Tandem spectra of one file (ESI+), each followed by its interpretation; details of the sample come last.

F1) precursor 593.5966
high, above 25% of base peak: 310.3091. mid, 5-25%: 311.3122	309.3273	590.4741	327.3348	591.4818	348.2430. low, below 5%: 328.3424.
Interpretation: Best ion formula, uncertain: C38H77N2O2+. This scan alone may not settle the call. Retention 9.7 min.

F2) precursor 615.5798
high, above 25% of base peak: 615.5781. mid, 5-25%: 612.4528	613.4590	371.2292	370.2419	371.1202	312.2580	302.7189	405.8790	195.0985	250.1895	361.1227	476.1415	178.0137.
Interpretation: The ion is C38H76N2NaO2+. This ion alone may not settle the call. Retention 9.7 min.

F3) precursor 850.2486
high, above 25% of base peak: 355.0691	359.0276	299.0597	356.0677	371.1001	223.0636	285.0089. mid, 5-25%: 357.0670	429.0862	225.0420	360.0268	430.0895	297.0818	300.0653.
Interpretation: Likely siloxane background ion. Confidence 0.95. Retention 9.4 min.

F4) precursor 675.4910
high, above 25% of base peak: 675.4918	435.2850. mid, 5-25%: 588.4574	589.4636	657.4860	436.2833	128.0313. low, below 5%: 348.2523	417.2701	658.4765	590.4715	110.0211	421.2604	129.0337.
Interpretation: Tentatively CC(C)CCCCCCCC=CCCC(=O)OC(CCCCCCCCCCCC(C)C)CC(=O)NCC(=O)NC(CO)C(=O)O or a related isomer (C37H68N2O7, [M+Na]+). Confidence 0.52. Retention 9.1 min.
Candidates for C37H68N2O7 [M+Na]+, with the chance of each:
CC(C)CCCCCCCC=CCCC(=O)OC(CCCCCCCCCCCC(C)C)CC(=O)NCC(=O)NC(CO)C(=O)O: 0.41
CCCCCC=CCCCCCCCC(=O)OC(CCCCCCCC)CCCCCCCC(=O)NCC(=O)NC(CO)C(=O)O: 0.10
CCCCCC=CCCCCCCCC(=O)OC(CCCCCCC)CCCCCCCCC(=O)NCC(=O)NC(CO)C(=O)O (in silico): 0.04
none of these: 0.45

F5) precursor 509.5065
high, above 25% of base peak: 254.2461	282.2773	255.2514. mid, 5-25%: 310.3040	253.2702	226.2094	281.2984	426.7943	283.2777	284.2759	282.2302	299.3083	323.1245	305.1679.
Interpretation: Best ion formula, uncertain: C32H65N2O2+. This scan alone may not settle the call. Retention 9.7 min.

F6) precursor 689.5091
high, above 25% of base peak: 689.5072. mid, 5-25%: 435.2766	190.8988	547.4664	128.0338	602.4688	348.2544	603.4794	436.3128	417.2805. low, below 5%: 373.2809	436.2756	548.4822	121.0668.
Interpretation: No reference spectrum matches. No confident formula. Fragments with one fitting formula: 128.0338 C5H6NO3+. Retention 9.2 min.

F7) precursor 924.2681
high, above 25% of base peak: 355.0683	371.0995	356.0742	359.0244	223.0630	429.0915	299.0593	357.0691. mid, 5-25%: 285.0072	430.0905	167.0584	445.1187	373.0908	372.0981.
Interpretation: Likely siloxane background ion. Confidence 0.95. Retention 9.9 min.

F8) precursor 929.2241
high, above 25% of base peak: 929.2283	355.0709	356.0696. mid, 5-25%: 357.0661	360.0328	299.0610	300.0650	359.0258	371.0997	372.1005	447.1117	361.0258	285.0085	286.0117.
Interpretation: Likely siloxane background ion. This scan alone may not settle the call. Confidence 0.93. Retention 9.9 min.

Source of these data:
Species named by the depositors: Coral
Instrument: Q Exactive
Study: Coral Organelles
